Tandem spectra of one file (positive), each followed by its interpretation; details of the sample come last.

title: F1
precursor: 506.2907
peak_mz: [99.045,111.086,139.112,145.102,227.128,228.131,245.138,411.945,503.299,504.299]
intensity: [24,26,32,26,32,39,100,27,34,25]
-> Low-mass fragments fit 99.045 C5H7O2+. Eluted at 4.3 min.

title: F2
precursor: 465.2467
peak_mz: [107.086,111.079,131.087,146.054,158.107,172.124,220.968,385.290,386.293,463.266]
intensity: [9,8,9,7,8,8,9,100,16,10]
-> Neutral losses: SO3 to 385.290. Low-mass fragments fit 131.087 C10H11+, 107.086 C8H11+. Eluted at 5.7 min.

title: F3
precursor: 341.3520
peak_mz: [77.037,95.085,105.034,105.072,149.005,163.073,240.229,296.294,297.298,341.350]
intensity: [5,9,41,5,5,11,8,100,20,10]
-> Ion formula probably C21H45N2O+. Likely class: Fatty Acyls. Estimated probability 0.57. Eluted at 6.0 min.
Annotated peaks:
- 95.085: C7H11+
- 296.294: C19H38NO+ loss of C2H7N
- 341.350: precursor
Ranked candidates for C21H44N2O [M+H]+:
- 0.22 N-[3-(dimethylamino)propyl]hexadecanamide, CCCCCCCCCCCCCCCC(=O)NCCCN(C)C
- 0.05 N-[2-(dimethylamino)ethyl]heptadecanamide, CCCCCCCCCCCCCCCCC(=O)NCCN(C)C
- 0.73 not listed

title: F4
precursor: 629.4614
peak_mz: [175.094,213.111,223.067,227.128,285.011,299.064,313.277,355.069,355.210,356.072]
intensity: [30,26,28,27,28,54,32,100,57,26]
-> Unassigned. Eluted at 8.1 min.

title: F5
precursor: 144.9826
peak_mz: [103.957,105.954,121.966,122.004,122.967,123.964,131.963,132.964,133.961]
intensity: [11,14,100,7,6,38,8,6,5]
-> Reads as inorganic or metal-containing ion. Estimated probability 0.80. Eluted at 8.1 min.

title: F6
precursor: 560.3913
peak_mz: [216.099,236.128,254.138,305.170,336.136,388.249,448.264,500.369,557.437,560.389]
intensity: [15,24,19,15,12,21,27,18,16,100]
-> Neutral losses: C2H4O2 to 500.369. Eluted at 8.2 min.

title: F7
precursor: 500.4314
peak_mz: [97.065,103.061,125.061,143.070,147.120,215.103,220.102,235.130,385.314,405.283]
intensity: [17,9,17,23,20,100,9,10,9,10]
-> Low-mass fragments fit 97.065 C6H9O+. Eluted at 9.0 min.

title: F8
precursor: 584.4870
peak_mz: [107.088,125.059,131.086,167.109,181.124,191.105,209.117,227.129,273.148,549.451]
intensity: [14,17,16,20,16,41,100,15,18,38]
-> Neutral losses: H2O + NH3 to 549.451. Low-mass fragments fit 131.086 C10H11+. Eluted at 9.3 min.

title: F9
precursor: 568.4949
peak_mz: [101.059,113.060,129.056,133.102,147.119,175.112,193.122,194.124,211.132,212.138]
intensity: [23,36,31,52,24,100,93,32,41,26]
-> Ion formula probably C34H66NO5+. Estimated probability 0.64. Eluted at 9.5 min.
Annotated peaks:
- 113.060: C6H9O2+
- 129.056: C6H9O3+
- 133.102: C10H13+
- 175.112: C12H15O+
- 193.122: C12H17O2+
- 211.132: C12H19O3+

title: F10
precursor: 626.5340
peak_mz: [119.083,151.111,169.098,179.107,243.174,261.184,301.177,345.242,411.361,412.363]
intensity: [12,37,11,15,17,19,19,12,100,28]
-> No annotation. Eluted at 9.8 min.

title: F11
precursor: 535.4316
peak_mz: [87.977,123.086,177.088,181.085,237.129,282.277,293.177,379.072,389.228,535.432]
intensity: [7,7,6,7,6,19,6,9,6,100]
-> Unknown. Eluted at 9.8 min.

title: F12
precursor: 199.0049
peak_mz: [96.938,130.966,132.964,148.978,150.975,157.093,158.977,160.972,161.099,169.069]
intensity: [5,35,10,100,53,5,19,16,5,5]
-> Reads as inorganic or metal-containing ion. Estimated probability 0.80. Eluted at 10.0 min.

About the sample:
Source: Homo sapiens
Acquired on: maXis
Time: clinic visit
Method: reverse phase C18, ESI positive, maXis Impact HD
Material: face skin swab
Extract: methanol 100%
Side: Left
Clinical group: transplant recipients, chronic illness
Treatment: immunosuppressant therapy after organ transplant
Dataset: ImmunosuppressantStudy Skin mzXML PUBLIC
